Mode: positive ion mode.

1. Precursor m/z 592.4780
* 115.0749   4
* 115.1124   6 = C7H15O+
* 117.0897   21
* 171.1379   43 = C10H19O2+
* 172.1389   5
* 173.1541   5 = C10H21O2+
* 175.1323   6 = C9H19O3+
* 199.1679   100
* 200.1710   14
* 227.2004   99 = C14H27O2+
* 228.2034   16
* 233.1738   4 = C12H25O4+
* 255.2321   57 = C16H31O2+
* 256.2357   6
* 310.3100   8 = C20H40NO+
* 311.2929   10 = C20H39O2+
* 339.3251   6 = C22H43O2+
* 592.4789   57 = precursor
-> Best ion formula, uncertain: C32H66NO8+. This ion alone may not settle the call. It comes off at 525 s.

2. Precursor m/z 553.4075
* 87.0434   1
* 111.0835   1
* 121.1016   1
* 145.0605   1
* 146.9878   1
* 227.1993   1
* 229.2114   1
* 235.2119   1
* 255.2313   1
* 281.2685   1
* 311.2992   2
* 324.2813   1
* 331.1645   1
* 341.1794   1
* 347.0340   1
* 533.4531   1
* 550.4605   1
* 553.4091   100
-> Ion formula C30H58NaO7+; adduct and structure open. This ion alone may not settle the call. It comes off at 528 s.

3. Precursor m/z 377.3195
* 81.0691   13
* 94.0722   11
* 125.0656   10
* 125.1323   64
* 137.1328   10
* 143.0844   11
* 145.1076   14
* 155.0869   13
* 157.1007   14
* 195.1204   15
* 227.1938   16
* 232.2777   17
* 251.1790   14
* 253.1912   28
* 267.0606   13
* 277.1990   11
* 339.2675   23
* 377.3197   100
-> Ion formula C28H41+; adduct and structure open. A better scan would help confirm this. It comes off at 537 s.

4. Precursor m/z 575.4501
* 85.1008   3
* 117.0907   6 = C6H13O2+
* 130.0828   3
* 144.1020   3
* 171.1384   38 = C10H19O2+
* 199.1686   73 = C12H23O2+
* 200.1697   16
* 227.2003   100 = C14H27O2+
* 228.2047   15
* 229.2057   3
* 255.2311   29 = C16H31O2+
* 256.2339   5
* 283.2552   4
* 311.2969   5
* 334.2391   6
* 339.3256   13 = C22H43O2+
* 352.2465   3
* 573.4300   4
-> Best ion formula, uncertain: C32H63O8+. It comes off at 524 s.
Ranked candidates for C32H62O8 [M+H]+: CCCCCCCCCCCCCC(=O)OCCOCCOCCOCCOCCOC(=O)CCCCCCC (in silico) (0.16); none of these (0.84)

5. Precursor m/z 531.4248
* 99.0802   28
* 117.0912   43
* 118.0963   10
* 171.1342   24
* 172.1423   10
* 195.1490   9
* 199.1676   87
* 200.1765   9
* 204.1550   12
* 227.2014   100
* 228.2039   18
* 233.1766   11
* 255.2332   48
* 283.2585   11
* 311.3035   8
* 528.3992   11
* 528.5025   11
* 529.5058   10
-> Ion formula C30H59O7+; adduct and structure open. A better scan would help confirm this. It comes off at 528 s.

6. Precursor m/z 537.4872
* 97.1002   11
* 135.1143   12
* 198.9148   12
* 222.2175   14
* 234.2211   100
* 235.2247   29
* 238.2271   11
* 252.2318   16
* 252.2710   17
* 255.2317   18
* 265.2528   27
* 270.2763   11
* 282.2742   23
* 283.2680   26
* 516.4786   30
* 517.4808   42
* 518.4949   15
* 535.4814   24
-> Best ion formula, uncertain: C34H65O4+. Much of the strong signal is not assigned to this ion. It comes off at 547 s.

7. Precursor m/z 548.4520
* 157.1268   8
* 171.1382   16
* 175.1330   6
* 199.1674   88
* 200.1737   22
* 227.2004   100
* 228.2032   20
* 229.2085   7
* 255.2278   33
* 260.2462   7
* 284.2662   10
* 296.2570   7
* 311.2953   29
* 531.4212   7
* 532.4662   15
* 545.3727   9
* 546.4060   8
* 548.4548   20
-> Best ion formula, uncertain: C30H62NO7+. A better scan would help confirm this. It comes off at 527 s.

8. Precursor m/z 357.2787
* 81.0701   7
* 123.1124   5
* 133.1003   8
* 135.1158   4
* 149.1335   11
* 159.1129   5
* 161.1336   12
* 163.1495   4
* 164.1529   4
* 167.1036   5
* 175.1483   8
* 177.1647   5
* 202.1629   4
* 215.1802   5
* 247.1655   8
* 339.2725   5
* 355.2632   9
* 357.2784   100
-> Ion formula C24H37O2+; adduct and structure open. It comes off at 536 s.

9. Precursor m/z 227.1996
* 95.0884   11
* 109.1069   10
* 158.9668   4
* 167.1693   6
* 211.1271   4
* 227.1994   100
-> Ion formula C14H27O2+; adduct and structure open. A better scan would help confirm this. It comes off at 543 s.

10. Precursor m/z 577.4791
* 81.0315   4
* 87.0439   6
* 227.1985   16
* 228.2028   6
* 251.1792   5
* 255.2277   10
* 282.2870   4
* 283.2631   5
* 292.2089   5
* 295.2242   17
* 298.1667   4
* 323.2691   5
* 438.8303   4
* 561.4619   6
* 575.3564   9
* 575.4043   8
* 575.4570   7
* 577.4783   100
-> Best ion formula, uncertain: C34H66NaO5+. This ion alone may not settle the call. It comes off at 544 s.

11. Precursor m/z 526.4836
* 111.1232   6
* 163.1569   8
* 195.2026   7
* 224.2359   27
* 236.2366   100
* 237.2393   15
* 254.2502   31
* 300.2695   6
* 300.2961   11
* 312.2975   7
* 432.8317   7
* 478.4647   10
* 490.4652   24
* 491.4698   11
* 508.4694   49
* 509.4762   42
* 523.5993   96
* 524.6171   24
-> Ion formula C32H64NO4+; adduct and structure open. A better scan would help confirm this. It comes off at 539 s.

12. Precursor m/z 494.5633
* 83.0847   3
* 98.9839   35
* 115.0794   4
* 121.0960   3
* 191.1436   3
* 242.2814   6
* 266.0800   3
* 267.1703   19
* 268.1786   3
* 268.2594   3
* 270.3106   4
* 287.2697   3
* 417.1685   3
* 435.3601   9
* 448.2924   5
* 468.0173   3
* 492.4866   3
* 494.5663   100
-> Best ion formula, uncertain: C34H72N+. A better scan would help confirm this. It comes off at 542 s.

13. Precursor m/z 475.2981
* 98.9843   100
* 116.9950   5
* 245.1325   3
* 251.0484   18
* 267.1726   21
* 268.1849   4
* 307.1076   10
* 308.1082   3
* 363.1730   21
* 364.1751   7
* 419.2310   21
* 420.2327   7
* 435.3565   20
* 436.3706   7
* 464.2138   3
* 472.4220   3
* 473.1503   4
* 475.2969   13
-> Best ion formula, uncertain: C28H44O4P+. A better scan would help confirm this. It comes off at 542 s.

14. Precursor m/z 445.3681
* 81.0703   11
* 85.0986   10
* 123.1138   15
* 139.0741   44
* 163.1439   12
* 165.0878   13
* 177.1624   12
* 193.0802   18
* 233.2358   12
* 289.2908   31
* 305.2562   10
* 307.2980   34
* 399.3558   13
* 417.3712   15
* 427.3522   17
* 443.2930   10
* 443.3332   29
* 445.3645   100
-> Best ion formula, uncertain: C29H49O3+. It comes off at 540 s.

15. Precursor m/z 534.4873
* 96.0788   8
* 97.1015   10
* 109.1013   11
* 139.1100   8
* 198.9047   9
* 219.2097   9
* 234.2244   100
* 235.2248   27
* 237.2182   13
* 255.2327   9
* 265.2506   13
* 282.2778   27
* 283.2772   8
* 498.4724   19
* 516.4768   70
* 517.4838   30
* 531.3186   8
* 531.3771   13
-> Ion formula C34H64NO3+; adduct and structure open. It comes off at 547 s.

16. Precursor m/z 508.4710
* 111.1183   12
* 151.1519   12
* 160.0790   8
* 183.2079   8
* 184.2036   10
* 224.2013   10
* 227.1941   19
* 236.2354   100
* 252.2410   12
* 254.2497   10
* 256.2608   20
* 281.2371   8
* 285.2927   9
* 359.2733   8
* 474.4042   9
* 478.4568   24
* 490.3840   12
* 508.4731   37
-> Ion formula C32H62NO3+; adduct and structure open. A better scan would help confirm this. It comes off at 539 s.

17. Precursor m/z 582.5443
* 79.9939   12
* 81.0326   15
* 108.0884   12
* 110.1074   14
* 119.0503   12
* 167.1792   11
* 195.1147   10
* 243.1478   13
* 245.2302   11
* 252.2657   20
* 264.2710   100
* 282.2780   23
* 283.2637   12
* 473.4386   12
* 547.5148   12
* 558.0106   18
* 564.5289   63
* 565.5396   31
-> Ion formula C36H72NO4+; adduct and structure open. It comes off at 531 s.

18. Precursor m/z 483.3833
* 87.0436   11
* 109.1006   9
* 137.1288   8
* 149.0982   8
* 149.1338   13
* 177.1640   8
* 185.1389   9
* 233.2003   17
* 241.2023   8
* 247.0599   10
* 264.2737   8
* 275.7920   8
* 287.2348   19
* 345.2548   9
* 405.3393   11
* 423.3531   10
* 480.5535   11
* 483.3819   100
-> Best ion formula, uncertain: C32H51O3+. It comes off at 526 s.

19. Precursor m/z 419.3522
* 123.0739   3
* 125.0374   5
* 141.0528   11
* 149.0278   4
* 153.0544   100 = C8H9O3+
* 154.0601   8
* 155.0590   4
* 163.0586   2
* 172.1225   4
* 187.0866   3
* 227.2054   6
* 253.0390   3
* 288.2391   4
* 289.8029   4
* 367.2996   3
* 417.3129   3
* 417.3708   5
* 419.3496   94 = precursor
-> Likely formula C27H46O3 ([M+H]+, ion C27H47O3+). A better scan would help confirm this. It comes off at 539 s.

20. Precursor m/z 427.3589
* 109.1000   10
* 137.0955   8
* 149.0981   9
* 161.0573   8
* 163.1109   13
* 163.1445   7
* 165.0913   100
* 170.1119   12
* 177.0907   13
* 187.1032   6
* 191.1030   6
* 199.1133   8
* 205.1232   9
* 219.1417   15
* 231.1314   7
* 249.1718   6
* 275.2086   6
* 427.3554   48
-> Small ions: 165.0913 C10H13O2+, 137.0955 C9H13O+. It comes off at 545 s.

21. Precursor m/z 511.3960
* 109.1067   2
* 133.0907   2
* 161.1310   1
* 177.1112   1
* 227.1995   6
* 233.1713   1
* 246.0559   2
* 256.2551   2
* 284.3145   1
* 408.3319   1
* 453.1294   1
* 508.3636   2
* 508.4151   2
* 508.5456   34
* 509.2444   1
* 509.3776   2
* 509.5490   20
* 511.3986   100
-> Best ion formula, uncertain: C28H56NaO6+. A better scan would help confirm this. It comes off at 523 s.

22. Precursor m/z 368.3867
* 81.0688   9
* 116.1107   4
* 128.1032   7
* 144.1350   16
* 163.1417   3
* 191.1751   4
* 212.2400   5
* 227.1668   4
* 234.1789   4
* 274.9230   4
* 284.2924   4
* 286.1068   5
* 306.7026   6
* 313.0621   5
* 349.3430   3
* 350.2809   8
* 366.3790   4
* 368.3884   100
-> Best ion formula, uncertain: C24H50NO+. A better scan would help confirm this. It comes off at 535 s.

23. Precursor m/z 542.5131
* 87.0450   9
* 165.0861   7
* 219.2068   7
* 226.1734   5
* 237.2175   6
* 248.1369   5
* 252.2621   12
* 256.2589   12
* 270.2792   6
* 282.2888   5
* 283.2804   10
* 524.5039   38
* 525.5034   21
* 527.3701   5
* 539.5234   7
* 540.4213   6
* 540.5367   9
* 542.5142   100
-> Best ion formula, uncertain: C33H68NO4+. It comes off at 543 s.

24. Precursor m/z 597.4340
* 115.1113   1 = C7H15O+
* 117.0915   1 = C6H13O2+
* 173.1526   1 = C10H21O2+
* 227.2016   1
* 311.2932   1 = C20H39O2+
* 339.3244   1 = C22H43O2+
* 594.4898   1
* 597.4337   100 = precursor
-> Best ion formula, uncertain: C32H62NaO8+. This ion alone may not settle the call. It comes off at 524 s.

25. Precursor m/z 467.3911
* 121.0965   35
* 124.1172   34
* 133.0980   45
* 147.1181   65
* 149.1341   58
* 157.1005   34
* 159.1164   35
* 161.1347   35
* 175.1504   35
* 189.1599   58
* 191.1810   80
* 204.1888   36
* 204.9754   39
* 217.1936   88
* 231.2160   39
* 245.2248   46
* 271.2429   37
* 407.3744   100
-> Small ions: 159.1164 C12H15+, 157.1005 C12H13+, 121.0965 C4H13N2O2+. It comes off at 536 s.

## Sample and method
Organism: Homo sapiens
Instrument: maXis
Study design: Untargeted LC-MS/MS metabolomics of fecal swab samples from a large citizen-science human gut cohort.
Material: feces
Clinical group: healthy
Extract: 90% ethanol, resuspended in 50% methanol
Dataset: AmericanGut3K dataset
